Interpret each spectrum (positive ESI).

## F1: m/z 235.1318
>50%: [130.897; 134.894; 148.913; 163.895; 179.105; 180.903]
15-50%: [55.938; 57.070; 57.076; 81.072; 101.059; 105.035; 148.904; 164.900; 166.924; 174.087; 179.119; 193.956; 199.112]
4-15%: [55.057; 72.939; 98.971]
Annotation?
Best ion formula, uncertain: C12H20NaO3+. The call may need more than this one scan. Some main peaks are unassigned, so the spectrum may be mixed. Eluted at 22.5 min.

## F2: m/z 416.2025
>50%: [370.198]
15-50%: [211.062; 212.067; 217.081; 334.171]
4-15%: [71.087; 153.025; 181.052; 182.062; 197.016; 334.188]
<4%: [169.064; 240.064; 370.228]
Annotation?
Mass differences fit CH2O2 to 370.198. By mass alone: 71.087 C5H11+. Formula: undetermined. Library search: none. Eluted at 22.6 min.

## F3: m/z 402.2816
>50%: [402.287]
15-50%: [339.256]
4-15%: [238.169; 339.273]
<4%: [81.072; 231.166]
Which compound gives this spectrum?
Candidate ion formulas, none certain: C25H40NOS+ (score 0.09, explains 75%). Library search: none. Eluted at 22.2 min.

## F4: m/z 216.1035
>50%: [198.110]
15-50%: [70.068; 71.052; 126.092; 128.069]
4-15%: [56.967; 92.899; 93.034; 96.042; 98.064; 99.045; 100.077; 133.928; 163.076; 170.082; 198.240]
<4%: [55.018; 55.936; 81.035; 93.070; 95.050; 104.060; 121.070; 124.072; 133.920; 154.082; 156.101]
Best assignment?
Formula: undetermined. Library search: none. Eluted at 22.3 min.

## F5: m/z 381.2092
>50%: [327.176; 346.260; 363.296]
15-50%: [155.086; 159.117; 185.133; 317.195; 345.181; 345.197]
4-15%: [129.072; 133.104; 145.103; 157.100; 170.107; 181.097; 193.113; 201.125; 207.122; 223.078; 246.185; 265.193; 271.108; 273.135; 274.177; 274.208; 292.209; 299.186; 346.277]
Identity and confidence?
Mass differences fit CH2O2 + H2O to 317.195. By mass alone: 159.117 C12H15+, 155.086 C12H11+, 145.103 C11H13+. Formula: undetermined. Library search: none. Eluted at 22.2 min.

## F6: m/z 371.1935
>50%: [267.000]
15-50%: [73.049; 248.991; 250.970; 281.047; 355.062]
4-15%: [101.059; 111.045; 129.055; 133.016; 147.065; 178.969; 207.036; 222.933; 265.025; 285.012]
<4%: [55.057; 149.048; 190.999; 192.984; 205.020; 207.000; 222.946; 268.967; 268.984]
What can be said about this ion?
Likely siloxane background ion. Eluted at 22.6 min.

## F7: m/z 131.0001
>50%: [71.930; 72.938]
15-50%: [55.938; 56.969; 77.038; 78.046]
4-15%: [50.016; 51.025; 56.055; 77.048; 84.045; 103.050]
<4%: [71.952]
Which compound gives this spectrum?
Likely inorganic or metal-containing ion. Eluted at 22.5 min.

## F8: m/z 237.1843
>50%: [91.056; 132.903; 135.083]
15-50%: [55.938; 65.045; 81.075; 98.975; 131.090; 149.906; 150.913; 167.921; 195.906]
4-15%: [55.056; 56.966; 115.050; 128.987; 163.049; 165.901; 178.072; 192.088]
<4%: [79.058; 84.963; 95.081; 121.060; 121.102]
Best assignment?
Best ion formula, uncertain: C15H25O2+. Some main peaks are unassigned, so the spectrum may be mixed. Eluted at 22.2 min.

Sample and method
Source given for the study: vinegar
MS platform: Agilent 5977B,  TripleTOF5600
Material: commercial vinegar
Data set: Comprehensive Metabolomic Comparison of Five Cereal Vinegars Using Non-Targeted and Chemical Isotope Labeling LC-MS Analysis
